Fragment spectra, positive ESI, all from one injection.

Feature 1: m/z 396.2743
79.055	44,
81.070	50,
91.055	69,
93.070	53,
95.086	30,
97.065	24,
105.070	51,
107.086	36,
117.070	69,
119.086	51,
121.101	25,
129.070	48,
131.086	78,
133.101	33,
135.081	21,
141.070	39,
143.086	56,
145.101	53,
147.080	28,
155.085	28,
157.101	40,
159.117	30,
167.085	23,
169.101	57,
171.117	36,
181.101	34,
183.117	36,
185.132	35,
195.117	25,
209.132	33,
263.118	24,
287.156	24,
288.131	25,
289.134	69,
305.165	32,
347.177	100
Likely formula C22H34O5 ([M+NH4]+, ion C22H38NO5+). Confidence 0.91. Retention 503 s.
Peaks: m/z 79.055 C6H7+; m/z 81.070 C6H9+; m/z 91.055 C7H7+; m/z 93.070 C7H9+; m/z 95.086 C7H11+; m/z 97.065 C6H9O+; m/z 105.070 C8H9+; m/z 107.086 C8H11+; m/z 117.070 C9H9+; m/z 119.086 C9H11+; m/z 121.101 C9H13+; m/z 129.070 C10H9+; m/z 131.086 C10H11+; m/z 133.101 C10H13+; m/z 135.081 C9H11O+; m/z 141.070 C11H9+; m/z 143.086 C11H11+; m/z 145.101 C11H13+; m/z 147.080 C10H11O+; m/z 155.085 C12H11+; m/z 157.101 C12H13+; m/z 159.117 C12H15+; m/z 167.085 C13H11+; m/z 169.101 C13H13+; m/z 171.117 C13H15+; m/z 181.101 C14H13+; m/z 183.117 C14H15+; m/z 185.132 C14H17+; m/z 195.117 C15H15+; m/z 209.132 C16H17+

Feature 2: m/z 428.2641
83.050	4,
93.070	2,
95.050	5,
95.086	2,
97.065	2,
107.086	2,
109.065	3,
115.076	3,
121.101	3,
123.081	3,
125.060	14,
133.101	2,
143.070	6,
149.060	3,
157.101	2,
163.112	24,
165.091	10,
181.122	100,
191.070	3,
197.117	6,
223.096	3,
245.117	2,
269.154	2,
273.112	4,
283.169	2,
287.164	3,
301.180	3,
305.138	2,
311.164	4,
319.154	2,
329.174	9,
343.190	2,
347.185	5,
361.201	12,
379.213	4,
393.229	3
Likely formula C22H34O7 ([M+NH4]+, ion C22H38NO7+). Confidence 0.87. Retention 505 s.
Peaks: m/z 83.050 C5H7O+; m/z 95.050 C6H7O+; m/z 125.060 C7H9O2+; m/z 143.070 C7H11O3+; m/z 163.112 C11H15O+; m/z 165.091 C10H13O2+; m/z 181.122 C11H17O2+; m/z 197.117 C11H17O3+; m/z 311.164 C20H23O3+; m/z 329.174 C20H25O4+; m/z 347.185 C20H27O5+; m/z 361.201 C21H29O5+; m/z 379.213 C21H31O6+

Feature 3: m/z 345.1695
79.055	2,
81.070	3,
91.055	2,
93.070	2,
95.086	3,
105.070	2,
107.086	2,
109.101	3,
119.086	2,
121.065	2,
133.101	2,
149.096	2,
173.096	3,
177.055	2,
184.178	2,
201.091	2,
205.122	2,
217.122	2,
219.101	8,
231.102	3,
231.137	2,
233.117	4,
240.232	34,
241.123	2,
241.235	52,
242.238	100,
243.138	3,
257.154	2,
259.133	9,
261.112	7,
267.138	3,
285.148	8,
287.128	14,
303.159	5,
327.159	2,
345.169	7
Ion formula C20H25O5+; adduct and structure open. Much of the strong signal is not assigned to this ion. Retention 507 s.

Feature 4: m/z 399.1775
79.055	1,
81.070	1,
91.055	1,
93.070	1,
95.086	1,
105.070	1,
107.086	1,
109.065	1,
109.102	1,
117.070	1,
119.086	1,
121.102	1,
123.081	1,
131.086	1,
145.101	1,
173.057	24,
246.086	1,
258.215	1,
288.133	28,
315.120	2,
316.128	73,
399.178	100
Ion formula probably C21H28NaO6+. Confidence 0.62. Retention 508 s.
Peaks: m/z 173.057 C9H10NaO2+; m/z 288.133 C15H21NaO4+•; m/z 316.128 C16H21NaO5+•; m/z 399.178 C21H28NaO6+ precursor

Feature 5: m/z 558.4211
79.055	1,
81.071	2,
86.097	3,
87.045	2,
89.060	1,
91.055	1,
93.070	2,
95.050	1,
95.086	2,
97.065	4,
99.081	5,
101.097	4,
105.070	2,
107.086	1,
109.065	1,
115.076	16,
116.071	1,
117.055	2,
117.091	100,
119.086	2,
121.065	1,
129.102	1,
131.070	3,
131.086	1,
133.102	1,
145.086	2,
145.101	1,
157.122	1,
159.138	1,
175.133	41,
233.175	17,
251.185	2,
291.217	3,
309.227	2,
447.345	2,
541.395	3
[M+NH4]+ of C27H56O10; best candidate, uncertain: PPG (9), CC(O)COC(C)COC(C)COC(C)COC(C)COC(C)COC(C)COC(C)COC(C)CO. Likely class: Organooxygen compounds. Confidence 0.66. Retention 509 s.
Structure candidates for C27H56O10 [M+NH4]+, most likely first: PPG (9), CC(O)COC(C)COC(C)COC(C)COC(C)COC(C)COC(C)COC(C)COC(C)CO (66%); not listed (34%)
Peaks: m/z 99.081 C6H11O+; m/z 101.097 C6H13O+; m/z 115.076 C6H11O2+; m/z 117.091 C6H13O2+; m/z 175.133 C9H19O3+; m/z 233.175 C12H25O4+

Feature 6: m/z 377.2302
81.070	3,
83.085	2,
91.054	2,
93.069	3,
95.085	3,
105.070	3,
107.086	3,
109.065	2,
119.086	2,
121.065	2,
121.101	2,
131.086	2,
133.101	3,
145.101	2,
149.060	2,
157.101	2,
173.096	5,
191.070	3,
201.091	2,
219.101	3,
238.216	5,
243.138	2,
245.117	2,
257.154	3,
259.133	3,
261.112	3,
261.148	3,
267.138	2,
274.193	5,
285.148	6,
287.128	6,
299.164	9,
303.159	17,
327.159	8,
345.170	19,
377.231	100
Ion formula C20H34NaO5+; adduct and structure open. This ion alone may not settle the call. Retention 513 s.

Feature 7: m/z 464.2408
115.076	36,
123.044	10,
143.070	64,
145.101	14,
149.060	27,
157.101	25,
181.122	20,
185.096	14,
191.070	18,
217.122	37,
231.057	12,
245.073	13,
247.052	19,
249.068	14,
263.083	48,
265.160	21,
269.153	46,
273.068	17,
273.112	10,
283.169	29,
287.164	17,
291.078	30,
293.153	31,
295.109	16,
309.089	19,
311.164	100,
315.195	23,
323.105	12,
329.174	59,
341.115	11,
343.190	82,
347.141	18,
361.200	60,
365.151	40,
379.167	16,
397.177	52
Fragments with one fitting formula: 157.101 C12H13+, 145.101 C11H13+, 143.070 C7H11O3+, 123.044 C7H7O2+, 115.076 C6H11O2+. Retention 516 s.

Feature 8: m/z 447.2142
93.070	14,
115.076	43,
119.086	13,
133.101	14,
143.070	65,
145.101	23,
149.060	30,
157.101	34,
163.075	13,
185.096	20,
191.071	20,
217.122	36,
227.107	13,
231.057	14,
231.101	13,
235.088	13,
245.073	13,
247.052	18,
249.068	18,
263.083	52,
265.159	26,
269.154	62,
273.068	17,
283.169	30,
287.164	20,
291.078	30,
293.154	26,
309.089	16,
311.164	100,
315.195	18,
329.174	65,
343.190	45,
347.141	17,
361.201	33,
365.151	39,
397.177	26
Tentative formulas, best first: C21H36O8P+ (score 0.76, explains 90%); C26H32NaO5+ (score 0.08, explains 90%). Assuming C21H36O8P+: assigned ions: 397.177 C20H30O6P+, 365.151 C19H26O5P+, 361.201 C21H29O5+, 347.141 C19H24O4P+, 343.190 C21H27O4+, 329.174 C20H25O4+, 315.195 C20H27O3+, 311.164 C20H23O3+, 293.154 C20H21O2+, 287.164 C18H23O3+, 283.169 C19H23O2+, 269.154 C18H21O2+, 265.159 C19H21O+, 231.101 C14H15O3+, 227.107 C15H15O2+, 217.122 C14H17O2+, 191.071 C11H11O3+, 185.096 C13H13O+, 163.075 C10H11O2+, 157.101 C12H13+, 149.060 C9H9O2+, 145.101 C11H13+, 143.070 C7H11O3+, 133.101 C10H13+, 119.086 C9H11+, 115.076 C6H11O2+, 93.070 C7H9+. Retention 517 s.

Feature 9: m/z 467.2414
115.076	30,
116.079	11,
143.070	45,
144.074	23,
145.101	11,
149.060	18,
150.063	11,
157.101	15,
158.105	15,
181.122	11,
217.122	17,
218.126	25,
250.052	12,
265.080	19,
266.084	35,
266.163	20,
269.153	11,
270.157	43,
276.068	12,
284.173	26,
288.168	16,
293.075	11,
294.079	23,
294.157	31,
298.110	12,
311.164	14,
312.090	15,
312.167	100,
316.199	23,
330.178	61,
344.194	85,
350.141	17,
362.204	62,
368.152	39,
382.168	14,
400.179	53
Fragments with one fitting formula: 157.101 C12H13+, 145.101 C11H13+, 143.070 C7H11O3+, 115.076 C6H11O2+. Retention 517 s.

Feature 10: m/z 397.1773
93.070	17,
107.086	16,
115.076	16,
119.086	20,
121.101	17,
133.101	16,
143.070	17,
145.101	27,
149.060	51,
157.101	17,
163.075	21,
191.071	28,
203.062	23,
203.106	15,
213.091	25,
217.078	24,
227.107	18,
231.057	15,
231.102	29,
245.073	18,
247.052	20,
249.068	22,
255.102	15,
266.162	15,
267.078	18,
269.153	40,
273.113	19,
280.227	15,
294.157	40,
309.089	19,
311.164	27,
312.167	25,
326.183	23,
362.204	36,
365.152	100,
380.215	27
Mass differences fit CH4O to 365.152. Fragments with one fitting formula: 157.101 C12H13+, 145.101 C11H13+, 143.070 C7H11O3+, 133.101 C10H13+, 121.101 C9H13+, 119.086 C9H11+, 115.076 C6H11O2+, 107.086 C8H11+, 93.070 C7H9+. Retention 517 s.

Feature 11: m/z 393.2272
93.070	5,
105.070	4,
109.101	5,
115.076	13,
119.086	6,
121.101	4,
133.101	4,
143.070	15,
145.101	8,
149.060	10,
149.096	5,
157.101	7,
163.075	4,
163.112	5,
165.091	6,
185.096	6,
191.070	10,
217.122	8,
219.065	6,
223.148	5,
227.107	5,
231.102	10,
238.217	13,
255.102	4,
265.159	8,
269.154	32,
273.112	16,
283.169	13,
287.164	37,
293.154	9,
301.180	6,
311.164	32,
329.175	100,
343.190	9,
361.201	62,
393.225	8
Likely formula C22H32O6 ([M+H]+, ion C22H33O6+). Confidence 0.80. Retention 518 s.
Peaks: m/z 93.070 C7H9+; m/z 105.070 C8H9+; m/z 109.101 C8H13+; m/z 115.076 C6H11O2+; m/z 119.086 C9H11+; m/z 121.101 C9H13+; m/z 143.070 C7H11O3+; m/z 145.101 C11H13+; m/z 149.060 C9H9O2+; m/z 149.096 C10H13O+; m/z 157.101 C12H13+; m/z 163.075 C10H11O2+; m/z 163.112 C11H15O+; m/z 165.091 C10H13O2+; m/z 185.096 C13H13O+; m/z 191.070 C11H11O3+; m/z 217.122 C14H17O2+; m/z 219.065 C12H11O4+; m/z 231.102 C14H15O3+; m/z 265.159 C19H21O+; m/z 283.169 C19H23O2+; m/z 287.164 C18H23O3+; m/z 293.154 C20H21O2+; m/z 301.180 C19H25O3+; m/z 311.164 C20H23O3+; m/z 329.175 C20H25O4+; m/z 343.190 C21H27O4+; m/z 361.201 C21H29O5+; m/z 393.225 C22H33O6+ precursor

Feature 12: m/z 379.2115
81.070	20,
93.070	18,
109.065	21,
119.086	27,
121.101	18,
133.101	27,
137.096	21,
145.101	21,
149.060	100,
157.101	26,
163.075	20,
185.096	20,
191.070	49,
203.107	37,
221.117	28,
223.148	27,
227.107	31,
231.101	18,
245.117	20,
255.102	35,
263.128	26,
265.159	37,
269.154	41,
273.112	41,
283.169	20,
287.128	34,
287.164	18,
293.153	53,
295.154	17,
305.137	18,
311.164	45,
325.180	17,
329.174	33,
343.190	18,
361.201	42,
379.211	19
Likely formula C21H30O6 ([M+H]+, ion C21H31O6+). Confidence 0.87. Retention 518 s.
Peaks: m/z 81.070 C6H9+; m/z 93.070 C7H9+; m/z 109.065 C7H9O+; m/z 119.086 C9H11+; m/z 121.101 C9H13+; m/z 133.101 C10H13+; m/z 137.096 C9H13O+; m/z 145.101 C11H13+; m/z 149.060 C9H9O2+; m/z 157.101 C12H13+; m/z 163.075 C10H11O2+; m/z 185.096 C13H13O+; m/z 191.070 C11H11O3+; m/z 203.107 C13H15O2+; m/z 221.117 C13H17O3+; m/z 231.101 C14H15O3+; m/z 245.117 C15H17O3+; m/z 263.128 C15H19O4+; m/z 265.159 C19H21O+; m/z 269.154 C18H21O2+; m/z 283.169 C19H23O2+; m/z 287.164 C18H23O3+; m/z 293.153 C20H21O2+; m/z 295.154 C16H23O5+; m/z 311.164 C20H23O3+; m/z 325.180 C21H25O3+; m/z 329.174 C20H25O4+; m/z 343.190 C21H27O4+; m/z 361.201 C21H29O5+; m/z 379.211 C21H31O6+ precursor

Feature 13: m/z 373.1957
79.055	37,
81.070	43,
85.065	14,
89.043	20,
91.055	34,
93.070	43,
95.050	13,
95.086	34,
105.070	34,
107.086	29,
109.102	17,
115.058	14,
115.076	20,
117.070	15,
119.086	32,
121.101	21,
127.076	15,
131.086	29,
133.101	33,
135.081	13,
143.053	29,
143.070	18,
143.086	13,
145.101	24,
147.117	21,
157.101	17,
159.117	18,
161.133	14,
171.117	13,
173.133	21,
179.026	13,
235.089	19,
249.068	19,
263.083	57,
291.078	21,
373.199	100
Fragments with one fitting formula: 173.133 C13H17+, 171.117 C13H15+, 161.133 C12H17+, 159.117 C12H15+, 157.101 C12H13+, 147.117 C11H15+, 145.101 C11H13+, 143.086 C11H11+, 143.070 C7H11O3+, 135.081 C9H11O+, 133.101 C10H13+, 131.086 C10H11+, 127.076 C7H11O2+, 121.101 C9H13+, 119.086 C9H11+, 117.070 C9H9+, 115.076 C6H11O2+, 109.102 C8H13+, 107.086 C8H11+, 105.070 C8H9+, 95.086 C7H11+, 95.050 C6H7O+, 93.070 C7H9+, 91.055 C7H7+, 85.065 C5H9O+, 81.070 C6H9+, 79.055 C6H7+. Often a marker: 91.055 (benzyl or tropylium); isomers are possible. Retention 520 s.

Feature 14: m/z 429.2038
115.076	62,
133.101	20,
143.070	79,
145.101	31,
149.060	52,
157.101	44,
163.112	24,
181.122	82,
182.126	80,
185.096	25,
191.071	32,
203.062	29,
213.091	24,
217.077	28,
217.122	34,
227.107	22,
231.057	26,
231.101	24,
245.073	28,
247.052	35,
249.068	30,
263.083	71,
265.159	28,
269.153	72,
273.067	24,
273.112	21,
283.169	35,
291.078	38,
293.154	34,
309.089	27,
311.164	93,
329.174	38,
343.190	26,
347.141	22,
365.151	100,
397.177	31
Probably not a sample metabolite as such: calcium adduct ion, CaC16H38N2O6Cl+. Confidence 0.68. Retention 523 s.

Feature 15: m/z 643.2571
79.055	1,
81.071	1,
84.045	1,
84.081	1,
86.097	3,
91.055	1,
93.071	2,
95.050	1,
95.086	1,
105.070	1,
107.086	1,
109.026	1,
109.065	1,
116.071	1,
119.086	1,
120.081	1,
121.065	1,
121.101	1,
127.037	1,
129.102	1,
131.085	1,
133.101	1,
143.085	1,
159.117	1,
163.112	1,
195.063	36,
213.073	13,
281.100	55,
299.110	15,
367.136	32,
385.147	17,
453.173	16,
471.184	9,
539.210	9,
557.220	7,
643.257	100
[M+Na]+ of C28H44O15; best candidate, uncertain: CC(O)CC(=O)OC(C)CC(=O)OC(C)CC(=O)OC(C)CC(=O)OC(C)CC(=O)OC(C)CC(=O)OC(C)CC(=O)O. Likely class: Carboxylic acids and derivatives. Confidence 0.53. Retention 525 s.
Structure candidates for C28H44O15 [M+Na]+, most likely first: CC(O)CC(=O)OC(C)CC(=O)OC(C)CC(=O)OC(C)CC(=O)OC(C)CC(=O)OC(C)CC(=O)OC(C)CC(=O)O (53%); not listed (47%)
Peaks: m/z 195.063 C8H12NaO4+; m/z 213.073 C8H14NaO5+; m/z 281.100 C12H18NaO6+; m/z 299.110 C12H20NaO7+; m/z 367.136 C16H24NaO8+; m/z 385.147 C16H26NaO9+; m/z 453.173 C20H30NaO10+; m/z 471.184 C20H32NaO11+; m/z 539.210 C24H36NaO12+; m/z 557.220 C24H38NaO13+; m/z 643.257 C28H44NaO15+ precursor

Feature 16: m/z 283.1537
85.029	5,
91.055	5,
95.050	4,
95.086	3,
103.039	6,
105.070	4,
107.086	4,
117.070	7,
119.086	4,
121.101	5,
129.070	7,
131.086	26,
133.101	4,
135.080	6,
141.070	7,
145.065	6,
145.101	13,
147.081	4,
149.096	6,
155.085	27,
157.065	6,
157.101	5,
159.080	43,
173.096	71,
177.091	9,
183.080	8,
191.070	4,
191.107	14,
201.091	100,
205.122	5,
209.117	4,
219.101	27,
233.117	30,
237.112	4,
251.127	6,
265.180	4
Likely formula C15H22O5 ([M+H]+, ion C15H23O5+). Confidence 0.89. Retention 525 s.
Peaks: m/z 85.029 C4H5O2+; m/z 91.055 C7H7+; m/z 95.050 C6H7O+; m/z 103.039 C4H7O3+; m/z 107.086 C8H11+; m/z 117.070 C9H9+; m/z 121.101 C9H13+; m/z 129.070 C10H9+; m/z 131.086 C10H11+; m/z 133.101 C10H13+; m/z 135.080 C9H11O+; m/z 141.070 C11H9+; m/z 145.065 C10H9O+; m/z 145.101 C11H13+; m/z 149.096 C10H13O+; m/z 155.085 C12H11+; m/z 157.101 C12H13+; m/z 173.096 C12H13O+; m/z 177.091 C11H13O2+; m/z 183.080 C13H11O+; m/z 191.107 C12H15O2+; m/z 201.091 C13H13O2+; m/z 205.122 C13H17O2+; m/z 219.101 C13H15O3+; m/z 233.117 C14H17O3+; m/z 251.127 C14H19O4+

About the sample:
Source given for the study: Lingulodinium
Instrument: Q Exactive
Material: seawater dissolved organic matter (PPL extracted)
Setting: coastal pier, red tide bloom
Method: positive mode
Project: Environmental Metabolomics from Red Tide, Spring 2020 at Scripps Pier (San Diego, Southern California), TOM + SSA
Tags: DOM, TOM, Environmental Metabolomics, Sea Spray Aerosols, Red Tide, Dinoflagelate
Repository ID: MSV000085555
